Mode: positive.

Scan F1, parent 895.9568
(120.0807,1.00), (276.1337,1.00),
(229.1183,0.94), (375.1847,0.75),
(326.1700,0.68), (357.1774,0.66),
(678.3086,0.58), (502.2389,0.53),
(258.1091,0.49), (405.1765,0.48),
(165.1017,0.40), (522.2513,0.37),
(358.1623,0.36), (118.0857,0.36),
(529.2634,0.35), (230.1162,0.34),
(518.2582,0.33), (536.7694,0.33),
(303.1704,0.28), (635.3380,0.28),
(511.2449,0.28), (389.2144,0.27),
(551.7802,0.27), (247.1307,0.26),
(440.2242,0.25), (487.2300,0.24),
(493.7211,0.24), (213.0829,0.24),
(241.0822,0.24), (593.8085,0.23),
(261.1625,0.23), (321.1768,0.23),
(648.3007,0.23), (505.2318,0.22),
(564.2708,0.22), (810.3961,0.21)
Low-mass fragments fit 118.0857 C5H12NO2+. tR 6.6 min.

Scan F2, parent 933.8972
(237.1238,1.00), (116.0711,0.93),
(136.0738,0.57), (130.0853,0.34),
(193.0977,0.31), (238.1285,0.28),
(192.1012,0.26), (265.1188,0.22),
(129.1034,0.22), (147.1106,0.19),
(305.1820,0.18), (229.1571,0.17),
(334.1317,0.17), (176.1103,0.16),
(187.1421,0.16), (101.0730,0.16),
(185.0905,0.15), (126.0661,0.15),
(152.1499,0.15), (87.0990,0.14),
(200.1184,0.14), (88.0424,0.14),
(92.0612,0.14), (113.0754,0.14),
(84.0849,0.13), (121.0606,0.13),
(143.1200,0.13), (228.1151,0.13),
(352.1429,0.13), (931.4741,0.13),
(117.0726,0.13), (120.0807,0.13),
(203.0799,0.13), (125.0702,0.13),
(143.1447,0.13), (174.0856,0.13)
Low-mass fragments fit 116.0711 C5H10NO2+. tR 6.8 min.

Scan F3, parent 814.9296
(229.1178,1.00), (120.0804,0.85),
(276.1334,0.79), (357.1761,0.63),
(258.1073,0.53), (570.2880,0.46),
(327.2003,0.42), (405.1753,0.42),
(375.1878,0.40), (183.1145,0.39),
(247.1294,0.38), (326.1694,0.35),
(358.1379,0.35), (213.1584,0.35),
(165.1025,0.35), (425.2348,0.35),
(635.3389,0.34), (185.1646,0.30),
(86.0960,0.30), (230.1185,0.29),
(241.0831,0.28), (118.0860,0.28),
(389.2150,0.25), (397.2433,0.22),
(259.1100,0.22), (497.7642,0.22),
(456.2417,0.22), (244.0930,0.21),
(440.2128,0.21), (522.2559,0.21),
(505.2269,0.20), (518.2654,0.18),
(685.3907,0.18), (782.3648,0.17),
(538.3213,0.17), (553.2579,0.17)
Low-mass fragments fit 118.0860 C5H12NO2+, 86.0960 C5H12N+. tR 6.6 min.

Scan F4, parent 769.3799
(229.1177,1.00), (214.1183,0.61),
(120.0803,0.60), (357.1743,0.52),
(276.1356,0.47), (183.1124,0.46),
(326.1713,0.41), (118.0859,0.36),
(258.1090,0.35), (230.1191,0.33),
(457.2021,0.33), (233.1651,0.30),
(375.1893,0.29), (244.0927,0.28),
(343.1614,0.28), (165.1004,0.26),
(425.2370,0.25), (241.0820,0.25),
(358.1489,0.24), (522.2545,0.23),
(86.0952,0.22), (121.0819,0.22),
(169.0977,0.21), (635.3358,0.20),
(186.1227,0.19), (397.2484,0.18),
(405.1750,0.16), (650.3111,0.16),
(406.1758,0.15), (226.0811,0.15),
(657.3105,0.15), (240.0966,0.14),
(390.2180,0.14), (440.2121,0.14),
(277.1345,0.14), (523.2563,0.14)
Low-mass fragments fit 118.0859 C5H12NO2+. tR 6.5 min.

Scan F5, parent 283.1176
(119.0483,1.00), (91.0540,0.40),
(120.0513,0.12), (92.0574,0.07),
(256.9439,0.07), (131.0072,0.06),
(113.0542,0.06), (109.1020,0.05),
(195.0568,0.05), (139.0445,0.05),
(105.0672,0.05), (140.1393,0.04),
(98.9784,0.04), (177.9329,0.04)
C14H19O6+; most likely C14H18O6 as [M+H]+. No structure assigned. A better scan would help confirm this. (p = 0.73). tR 7.0 min.

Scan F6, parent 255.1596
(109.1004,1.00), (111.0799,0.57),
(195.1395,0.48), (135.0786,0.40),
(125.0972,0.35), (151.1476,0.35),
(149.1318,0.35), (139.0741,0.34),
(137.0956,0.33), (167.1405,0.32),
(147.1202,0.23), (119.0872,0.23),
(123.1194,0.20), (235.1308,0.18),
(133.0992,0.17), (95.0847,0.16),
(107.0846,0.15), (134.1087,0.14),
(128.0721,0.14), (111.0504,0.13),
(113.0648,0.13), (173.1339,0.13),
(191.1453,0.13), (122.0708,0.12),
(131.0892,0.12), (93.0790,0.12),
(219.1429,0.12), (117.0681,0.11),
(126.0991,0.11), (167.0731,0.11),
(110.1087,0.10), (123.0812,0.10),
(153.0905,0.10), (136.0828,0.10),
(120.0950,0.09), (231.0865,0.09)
Mass differences fit C2H4O2 to 195.1395, C6H10O4 to 109.1004. Composition C14H23O4+; not identified further. tR 7.0 min.

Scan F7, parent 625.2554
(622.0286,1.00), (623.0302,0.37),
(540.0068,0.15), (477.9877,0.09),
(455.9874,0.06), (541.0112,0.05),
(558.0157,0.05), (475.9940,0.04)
Best ion formula, uncertain: C36H37N2O8+. Much of the strong signal is not assigned to this ion. tR 6.9 min.

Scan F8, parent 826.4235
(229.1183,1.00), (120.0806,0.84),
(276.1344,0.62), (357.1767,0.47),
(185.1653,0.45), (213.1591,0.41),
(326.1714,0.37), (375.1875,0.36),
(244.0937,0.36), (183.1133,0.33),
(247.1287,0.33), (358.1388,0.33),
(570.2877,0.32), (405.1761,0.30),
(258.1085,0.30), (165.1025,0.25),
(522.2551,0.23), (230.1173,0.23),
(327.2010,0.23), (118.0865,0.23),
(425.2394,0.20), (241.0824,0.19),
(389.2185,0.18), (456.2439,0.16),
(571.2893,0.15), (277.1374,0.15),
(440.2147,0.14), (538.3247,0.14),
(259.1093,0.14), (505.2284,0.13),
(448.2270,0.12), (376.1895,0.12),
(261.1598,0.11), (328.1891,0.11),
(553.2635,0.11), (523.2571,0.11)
Low-mass fragments fit 118.0865 C5H12NO2+. tR 6.6 min.

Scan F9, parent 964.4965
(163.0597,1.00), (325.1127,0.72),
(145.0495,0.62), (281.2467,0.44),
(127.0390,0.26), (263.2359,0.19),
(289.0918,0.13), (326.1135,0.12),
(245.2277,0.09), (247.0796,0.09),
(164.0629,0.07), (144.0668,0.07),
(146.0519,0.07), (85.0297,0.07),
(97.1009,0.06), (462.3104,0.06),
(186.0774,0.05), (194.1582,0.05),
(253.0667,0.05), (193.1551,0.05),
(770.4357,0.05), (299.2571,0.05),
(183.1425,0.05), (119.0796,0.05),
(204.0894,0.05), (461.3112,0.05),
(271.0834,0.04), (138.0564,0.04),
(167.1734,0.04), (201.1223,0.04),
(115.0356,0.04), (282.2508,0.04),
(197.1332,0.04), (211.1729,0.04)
Best ion formula, uncertain: C42H78NO23+. (p = 0.51). tR 6.5 min.

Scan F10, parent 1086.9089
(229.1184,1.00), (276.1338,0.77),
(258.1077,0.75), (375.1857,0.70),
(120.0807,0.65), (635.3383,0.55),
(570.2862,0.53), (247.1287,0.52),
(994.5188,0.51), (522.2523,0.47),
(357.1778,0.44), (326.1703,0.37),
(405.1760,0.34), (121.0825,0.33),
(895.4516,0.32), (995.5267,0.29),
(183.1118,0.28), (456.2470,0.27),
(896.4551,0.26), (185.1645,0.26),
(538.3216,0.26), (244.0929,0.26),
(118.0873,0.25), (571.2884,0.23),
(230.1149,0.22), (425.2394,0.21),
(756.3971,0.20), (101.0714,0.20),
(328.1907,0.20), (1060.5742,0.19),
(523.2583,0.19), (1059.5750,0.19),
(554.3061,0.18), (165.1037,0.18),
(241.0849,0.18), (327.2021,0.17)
Low-mass fragments fit 118.0873 C5H12NO2+, 101.0714 C4H9N2O+. tR 6.6 min.

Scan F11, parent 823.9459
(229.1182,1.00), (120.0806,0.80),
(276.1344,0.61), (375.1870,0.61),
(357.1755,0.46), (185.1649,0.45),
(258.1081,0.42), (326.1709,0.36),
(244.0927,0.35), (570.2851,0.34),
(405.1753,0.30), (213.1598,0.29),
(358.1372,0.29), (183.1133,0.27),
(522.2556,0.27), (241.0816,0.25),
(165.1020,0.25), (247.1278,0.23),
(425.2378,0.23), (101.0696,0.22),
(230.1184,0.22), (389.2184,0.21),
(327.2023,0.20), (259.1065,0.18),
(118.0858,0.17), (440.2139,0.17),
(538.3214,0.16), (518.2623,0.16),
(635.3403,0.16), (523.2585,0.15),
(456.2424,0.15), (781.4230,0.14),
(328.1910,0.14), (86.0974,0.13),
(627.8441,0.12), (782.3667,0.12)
Low-mass fragments fit 118.0858 C5H12NO2+, 86.0974 C5H12N+. tR 6.6 min.

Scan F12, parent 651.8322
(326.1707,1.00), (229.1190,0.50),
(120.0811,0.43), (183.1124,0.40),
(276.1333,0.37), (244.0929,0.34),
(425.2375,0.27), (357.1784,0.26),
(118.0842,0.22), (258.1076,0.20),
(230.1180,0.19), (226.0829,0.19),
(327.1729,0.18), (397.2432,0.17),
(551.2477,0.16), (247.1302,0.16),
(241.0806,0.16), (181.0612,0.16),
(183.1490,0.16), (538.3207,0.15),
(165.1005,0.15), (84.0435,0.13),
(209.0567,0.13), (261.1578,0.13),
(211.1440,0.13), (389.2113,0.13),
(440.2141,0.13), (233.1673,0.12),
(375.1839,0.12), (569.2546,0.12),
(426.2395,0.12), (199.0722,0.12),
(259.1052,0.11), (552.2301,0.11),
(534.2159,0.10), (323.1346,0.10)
No confident match or formula. tR 6.5 min.

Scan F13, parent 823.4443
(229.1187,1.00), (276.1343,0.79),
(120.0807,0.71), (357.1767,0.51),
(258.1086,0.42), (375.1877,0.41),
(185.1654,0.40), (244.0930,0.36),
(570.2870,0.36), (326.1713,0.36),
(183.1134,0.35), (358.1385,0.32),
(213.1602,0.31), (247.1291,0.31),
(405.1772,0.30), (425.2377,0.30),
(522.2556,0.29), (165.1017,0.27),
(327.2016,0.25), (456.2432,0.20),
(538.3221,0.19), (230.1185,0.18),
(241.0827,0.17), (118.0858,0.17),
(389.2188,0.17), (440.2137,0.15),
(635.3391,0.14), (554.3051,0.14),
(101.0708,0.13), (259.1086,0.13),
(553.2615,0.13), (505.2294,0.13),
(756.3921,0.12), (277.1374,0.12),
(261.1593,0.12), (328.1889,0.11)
Low-mass fragments fit 118.0858 C5H12NO2+, 101.0708 C4H9N2O+. tR 6.6 min.

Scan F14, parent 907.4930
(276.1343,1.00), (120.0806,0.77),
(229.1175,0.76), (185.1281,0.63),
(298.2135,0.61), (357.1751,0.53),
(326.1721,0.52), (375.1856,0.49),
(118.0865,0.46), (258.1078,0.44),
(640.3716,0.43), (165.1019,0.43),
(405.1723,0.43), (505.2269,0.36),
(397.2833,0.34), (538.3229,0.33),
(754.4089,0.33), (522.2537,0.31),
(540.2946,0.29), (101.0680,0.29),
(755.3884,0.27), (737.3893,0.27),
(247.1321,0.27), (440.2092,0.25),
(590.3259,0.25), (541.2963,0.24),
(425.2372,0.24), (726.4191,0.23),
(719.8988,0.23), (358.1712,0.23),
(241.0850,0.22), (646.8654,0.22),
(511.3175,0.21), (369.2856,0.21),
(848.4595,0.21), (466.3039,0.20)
Low-mass fragments fit 118.0865 C5H12NO2+. tR 6.8 min.

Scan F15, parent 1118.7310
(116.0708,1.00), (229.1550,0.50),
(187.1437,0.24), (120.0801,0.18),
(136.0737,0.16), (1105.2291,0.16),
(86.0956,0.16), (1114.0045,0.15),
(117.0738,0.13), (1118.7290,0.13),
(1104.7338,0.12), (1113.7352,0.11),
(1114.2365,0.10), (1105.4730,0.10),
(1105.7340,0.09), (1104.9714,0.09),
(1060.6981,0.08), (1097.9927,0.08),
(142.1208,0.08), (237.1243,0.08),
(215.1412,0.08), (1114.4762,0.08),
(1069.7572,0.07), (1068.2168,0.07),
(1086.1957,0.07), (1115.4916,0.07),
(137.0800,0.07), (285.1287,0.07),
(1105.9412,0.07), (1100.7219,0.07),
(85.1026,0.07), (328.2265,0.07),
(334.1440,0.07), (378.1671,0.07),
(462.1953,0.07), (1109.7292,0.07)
Low-mass fragments fit 116.0708 C5H10NO2+, 86.0956 C5H12N+. tR 6.6 min.

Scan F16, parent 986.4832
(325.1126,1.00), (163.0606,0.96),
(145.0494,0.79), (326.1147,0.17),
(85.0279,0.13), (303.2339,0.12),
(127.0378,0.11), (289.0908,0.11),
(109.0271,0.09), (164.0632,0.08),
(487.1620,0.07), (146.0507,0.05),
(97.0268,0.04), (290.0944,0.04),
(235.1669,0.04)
Best ion formula, uncertain: C44H76NO23+. This ion alone may not settle the call. (p = 0.78). tR 6.6 min.

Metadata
Organism or sample type: Solanum tuberosum
Instrument: maXis Impact
Preparation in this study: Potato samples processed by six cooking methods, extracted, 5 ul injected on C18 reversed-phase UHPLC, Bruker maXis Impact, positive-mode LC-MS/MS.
Run details: method: C18 reversed-phase, positive polarity, maXis Impact; treatment: Steamed; material: potato tuber; flesh color: Red; strain: Mountain Rose
Data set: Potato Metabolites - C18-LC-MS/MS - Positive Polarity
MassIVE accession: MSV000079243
